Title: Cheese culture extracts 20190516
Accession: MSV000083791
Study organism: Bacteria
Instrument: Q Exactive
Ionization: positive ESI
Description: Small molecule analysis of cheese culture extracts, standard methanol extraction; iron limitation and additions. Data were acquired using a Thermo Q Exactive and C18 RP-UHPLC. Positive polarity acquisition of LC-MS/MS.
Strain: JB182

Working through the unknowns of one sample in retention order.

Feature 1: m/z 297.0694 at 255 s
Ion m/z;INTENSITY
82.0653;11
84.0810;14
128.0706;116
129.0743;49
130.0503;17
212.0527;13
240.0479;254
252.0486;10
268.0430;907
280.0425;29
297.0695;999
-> Candidate ion formulas, none certain: C16H13N2O2S+ (87% of fragment height); C10H14N2NaO7+ (92% of fragment height). Top candidate: [M+H]+ of C16H12N2O2S. Under C16H13N2O2S+: fragment formulas: 268.0430 C15H10NO2S+, 240.0479 C14H10NOS+.

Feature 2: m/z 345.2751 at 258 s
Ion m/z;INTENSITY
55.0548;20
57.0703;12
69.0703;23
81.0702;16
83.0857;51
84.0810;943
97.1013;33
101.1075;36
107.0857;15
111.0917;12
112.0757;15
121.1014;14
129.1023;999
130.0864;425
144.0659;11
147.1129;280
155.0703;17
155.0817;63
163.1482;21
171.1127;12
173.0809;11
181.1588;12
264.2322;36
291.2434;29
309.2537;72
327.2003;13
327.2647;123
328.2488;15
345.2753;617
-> [M+H]+ of C18H36N2O4; probably 3-hydroxytridecanoyl ornithine, CCCCCCCCCCC(O)CC(=O)NC(CCCN)C(=O)O or a near isomer. Estimated probability 0.87.
Candidates for C18H36N2O4 [M+H]+, with the chance of each: 3-hydroxylauroyl lysine, CCCCCCCCCC(O)CC(=O)NC(CCCCN)C(=O)O (in silico): 11%; 3-hydroxytridecanoyl ornithine, CCCCCCCCCCC(O)CC(=O)NC(CCCN)C(=O)O: 6%; something else: 83%
Peaks: 83.0857: C6H11+; 84.0810: C5H10N+; 129.1023: C6H13N2O+; 130.0864: C6H12NO2+; 147.1129: C6H15N2O2+; 155.0817: C7H11N2O2+; 309.2537: C18H33N2O2+; 327.2647: C18H35N2O3+; 345.2753: C18H37N2O4+ precursor

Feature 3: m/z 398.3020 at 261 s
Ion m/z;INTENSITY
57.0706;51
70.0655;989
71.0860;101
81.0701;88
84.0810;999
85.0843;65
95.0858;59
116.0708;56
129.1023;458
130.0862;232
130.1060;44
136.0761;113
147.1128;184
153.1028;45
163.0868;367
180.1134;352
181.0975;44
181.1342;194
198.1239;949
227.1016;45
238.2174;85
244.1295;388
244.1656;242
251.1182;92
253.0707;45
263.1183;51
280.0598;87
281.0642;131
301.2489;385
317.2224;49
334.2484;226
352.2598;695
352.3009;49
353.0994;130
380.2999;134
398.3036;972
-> Best ion formula, uncertain: C21H40N3O4+. Estimated probability 0.80.
Peaks: 57.0706: C4H9+; 70.0655: C4H8N+; 71.0860: C5H11+; 81.0701: C6H9+; 84.0810: C5H10N+; 95.0858: C7H11+; 116.0708: C5H10NO2+; 129.1023: C6H13N2O+; 130.0862: C6H12NO2+; 136.0761: C8H10NO+; 147.1128: C6H15N2O2+; 153.1028: C8H13N2O+; 163.0868: C9H11N2O+; 180.1134: C9H14N3O+; 181.0975: C9H13N2O2+; 181.1342: C10H17N2O+; 198.1239: C9H16N3O2+; 238.2174: C15H28NO+; 244.1295: C10H18N3O4+; 244.1656: C11H22N3O3+; 301.2489: C16H33N2O3+; 317.2224: C19H29N2O2+; 334.2484: C19H32N3O2+; 352.2598: C19H34N3O3+; 398.3036: C21H40N3O4+ precursor

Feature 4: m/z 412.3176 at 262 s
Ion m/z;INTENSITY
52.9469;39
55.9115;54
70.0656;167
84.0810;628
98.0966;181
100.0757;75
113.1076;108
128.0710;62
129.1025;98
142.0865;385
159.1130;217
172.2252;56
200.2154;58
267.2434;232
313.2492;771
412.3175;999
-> Candidate ion formulas, none certain: C22H42N3O4+ (85% of fragment height). Top candidate: [M+H]+ of C22H41N3O4. Under C22H42N3O4+: main product ions: 313.2492 C17H33N2O3+, 267.2434 C16H31N2O+, 159.1130 C7H15N2O2+, 142.0865 C7H12NO2+, 129.1025 C6H13N2O+, 128.0710 C6H10NO2+, 113.1076 C6H13N2+, 100.0757 C5H10NO+, 98.0966 C6H12N+, 84.0810 C5H10N+, 70.0656 C4H8N+.

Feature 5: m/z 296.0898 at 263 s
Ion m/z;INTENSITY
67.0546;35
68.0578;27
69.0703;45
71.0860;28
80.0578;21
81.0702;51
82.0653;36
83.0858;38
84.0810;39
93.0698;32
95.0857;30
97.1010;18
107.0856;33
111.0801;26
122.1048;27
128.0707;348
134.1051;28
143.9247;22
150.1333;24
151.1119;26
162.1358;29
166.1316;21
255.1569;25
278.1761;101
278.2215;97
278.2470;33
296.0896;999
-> Low-mass fragments fit 128.0707 C6H10NO2+, 111.0801 C7H11O+, 107.0856 C8H11+, 97.1010 C7H13+, 95.0857 C7H11+, 93.0698 C7H9+, 84.0810 C5H10N+, 83.0858 C6H11+, 82.0653 C5H8N+, 81.0702 C6H9+, 71.0860 C5H11+, 69.0703 C5H9+, 67.0546 C5H7+. Candidate ion formulas, none certain: C10H19NO7P+ (66% of fragment height).

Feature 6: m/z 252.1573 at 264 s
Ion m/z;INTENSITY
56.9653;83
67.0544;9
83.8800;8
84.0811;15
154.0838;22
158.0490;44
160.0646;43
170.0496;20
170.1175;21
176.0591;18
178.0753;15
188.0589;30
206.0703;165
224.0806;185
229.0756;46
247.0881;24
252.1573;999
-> Ion formula C12H23NNaO3+; adduct and structure open. Another ion of the same compound would help confirm this.

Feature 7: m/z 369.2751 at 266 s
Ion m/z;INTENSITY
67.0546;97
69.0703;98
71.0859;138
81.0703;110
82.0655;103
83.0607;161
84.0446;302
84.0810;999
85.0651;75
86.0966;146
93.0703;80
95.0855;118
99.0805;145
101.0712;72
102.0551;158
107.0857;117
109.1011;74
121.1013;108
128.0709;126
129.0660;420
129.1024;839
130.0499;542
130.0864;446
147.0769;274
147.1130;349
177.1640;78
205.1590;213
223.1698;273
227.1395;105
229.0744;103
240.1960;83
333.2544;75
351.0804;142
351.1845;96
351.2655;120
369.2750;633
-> Ion C20H37N2O4+, likely [M+H]+ of C20H36N2O4; structure open. Estimated probability 0.73.
Peaks: 67.0546: C5H7+; 69.0703: C5H9+; 71.0859: C5H11+; 81.0703: C6H9+; 82.0655: C5H8N+; 83.0607: C4H7N2+; 84.0446: C4H6NO+; 84.0810: C5H10N+; 85.0651: C5H9O+; 86.0966: C5H12N+; 93.0703: C7H9+; 95.0855: C7H11+; 99.0805: C6H11O+; 101.0712: C4H9N2O+; 102.0551: C4H8NO2+; 107.0857: C8H11+; 109.1011: C8H13+; 121.1013: C9H13+; 128.0709: C6H10NO2+; 129.0660: C5H9N2O2+; 129.1024: C6H13N2O+; 130.0499: C5H8NO3+; 130.0864: C6H12NO2+; 147.0769: C5H11N2O3+; 147.1130: C6H15N2O2+; 177.1640: C13H21+; 205.1590: C14H21O+; 223.1698: C14H23O2+; 227.1395: C11H19N2O3+; 240.1960: C14H26NO2+; 333.2544: C20H33N2O2+; 351.2655: C20H35N2O3+; 369.2750: C20H37N2O4+ precursor

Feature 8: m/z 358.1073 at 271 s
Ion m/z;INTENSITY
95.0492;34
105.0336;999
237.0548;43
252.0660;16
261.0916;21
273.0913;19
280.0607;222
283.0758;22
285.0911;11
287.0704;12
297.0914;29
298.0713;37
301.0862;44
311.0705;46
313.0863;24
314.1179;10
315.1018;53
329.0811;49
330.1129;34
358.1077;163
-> Best ion formula, uncertain: C22H16NO4+. Estimated probability 0.57.
Peaks: 105.0336: C7H5O+; 237.0548: C15H9O3+; 280.0607: C16H10NO4+; 301.0862: C20H13O3+; 311.0705: C21H11O3+; 315.1018: C21H15O3+; 329.0811: C21H13O4+; 358.1077: C22H16NO4+ precursor

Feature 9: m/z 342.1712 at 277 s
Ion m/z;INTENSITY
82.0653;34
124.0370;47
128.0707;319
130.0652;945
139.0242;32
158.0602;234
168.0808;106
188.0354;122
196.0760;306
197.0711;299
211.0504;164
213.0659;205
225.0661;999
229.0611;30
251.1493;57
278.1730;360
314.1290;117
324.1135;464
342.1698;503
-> Best ion formula, uncertain: C20H24NO4+.

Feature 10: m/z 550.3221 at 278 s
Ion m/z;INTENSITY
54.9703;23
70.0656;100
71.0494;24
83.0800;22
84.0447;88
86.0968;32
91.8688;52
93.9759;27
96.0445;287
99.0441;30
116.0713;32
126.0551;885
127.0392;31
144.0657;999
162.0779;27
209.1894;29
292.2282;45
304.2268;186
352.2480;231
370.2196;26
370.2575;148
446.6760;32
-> Losses from the precursor: C6H12O6 to 370.2575. Low-mass fragments fit 144.0657 C6H10NO3+, 126.0551 C6H8NO2+, 96.0445 C5H6NO+, 84.0447 C4H6NO+, 70.0656 C4H8N+.

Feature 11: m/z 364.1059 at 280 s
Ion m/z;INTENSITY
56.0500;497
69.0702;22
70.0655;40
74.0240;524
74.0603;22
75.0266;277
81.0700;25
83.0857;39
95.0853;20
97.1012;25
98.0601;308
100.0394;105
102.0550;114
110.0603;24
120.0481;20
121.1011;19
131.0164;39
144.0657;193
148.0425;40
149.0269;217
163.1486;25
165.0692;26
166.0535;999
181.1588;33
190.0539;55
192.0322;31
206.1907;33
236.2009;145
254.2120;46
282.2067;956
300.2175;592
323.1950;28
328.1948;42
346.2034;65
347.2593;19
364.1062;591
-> Ion C21H15N3NaO2+, likely [M+Na]+ of C21H15N3O2; structure open. Another ion of the same compound would help confirm this. Estimated probability 0.89.
Peaks: 56.0500: C3H6N+; 74.0240: C2H4NO2+; 98.0601: C5H8NO+; 100.0394: C4H6NO2+; 166.0535: C11H6N2+•; 364.1062: C21H15N3NaO2+ precursor

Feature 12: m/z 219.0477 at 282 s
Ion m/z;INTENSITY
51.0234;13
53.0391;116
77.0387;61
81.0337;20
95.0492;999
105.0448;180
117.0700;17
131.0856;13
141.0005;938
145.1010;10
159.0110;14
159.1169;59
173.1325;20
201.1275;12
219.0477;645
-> [M+H]+ of C12H10O2S, probably Diphenylsulfone, O=S(=O)(c1ccccc1)c1ccccc1. Likely class: Benzene and substituted derivatives. Estimated probability 0.90.
Candidates for C12H10O2S [M+H]+, with the chance of each: Diphenylsulfone, O=S(=O)(c1ccccc1)c1ccccc1: 90%; something else: 10%
Peaks: 53.0391: C4H5+; 77.0387: C6H5+ phenyl; 95.0492: C6H7O+; 141.0005: C6H5O2S+; 219.0477: C12H11O2S+ precursor

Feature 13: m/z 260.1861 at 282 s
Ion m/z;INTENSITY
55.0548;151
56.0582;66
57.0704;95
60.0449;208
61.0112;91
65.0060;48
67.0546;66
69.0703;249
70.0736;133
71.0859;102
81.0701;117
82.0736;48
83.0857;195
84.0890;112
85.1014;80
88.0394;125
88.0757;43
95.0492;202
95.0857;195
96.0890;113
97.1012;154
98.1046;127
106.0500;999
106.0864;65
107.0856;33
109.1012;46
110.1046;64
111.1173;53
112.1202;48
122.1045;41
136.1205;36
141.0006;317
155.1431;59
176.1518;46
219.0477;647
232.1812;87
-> Low-mass fragments fit 155.1431 C10H19O+, 111.1173 C8H15+, 106.0864 C4H12NO2+, 106.0500 C3H8NO3+, 97.1012 C7H13+, 95.0857 C7H11+, 88.0394 C3H6NO2+, 85.1014 C6H13+, 83.0857 C6H11+, 81.0701 C6H9+, 71.0859 C5H11+, 69.0703 C5H9+, 67.0546 C5H7+, 60.0449 C2H6NO+, 57.0704 C4H9+, 55.0548 C4H7+.

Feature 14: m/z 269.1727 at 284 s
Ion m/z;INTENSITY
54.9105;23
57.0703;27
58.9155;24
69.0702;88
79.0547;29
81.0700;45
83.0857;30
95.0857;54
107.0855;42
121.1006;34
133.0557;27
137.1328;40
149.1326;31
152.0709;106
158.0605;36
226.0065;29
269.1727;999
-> Low-mass fragments fit 107.0855 C8H11+, 83.0857 C6H11+, 69.0702 C5H9+, 57.0703 C4H9+.

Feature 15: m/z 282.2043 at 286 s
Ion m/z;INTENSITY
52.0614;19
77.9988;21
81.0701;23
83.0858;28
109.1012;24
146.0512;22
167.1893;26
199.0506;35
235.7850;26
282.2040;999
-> Ion formula C14H29NNaO3+; adduct and structure open. Another ion of the same compound would help confirm this.

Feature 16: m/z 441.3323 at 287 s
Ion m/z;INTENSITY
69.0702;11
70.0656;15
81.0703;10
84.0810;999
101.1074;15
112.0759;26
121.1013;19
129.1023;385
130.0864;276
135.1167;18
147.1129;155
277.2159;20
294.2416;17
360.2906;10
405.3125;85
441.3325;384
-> Ion C24H45N2O5+, likely [M+H]+ of C24H44N2O5; structure open. Estimated probability 0.87.
Peaks: 84.0810: C5H10N+; 129.1023: C6H13N2O+; 130.0864: C6H12NO2+; 147.1129: C6H15N2O2+; 405.3125: C24H41N2O3+; 441.3325: C24H45N2O5+ precursor
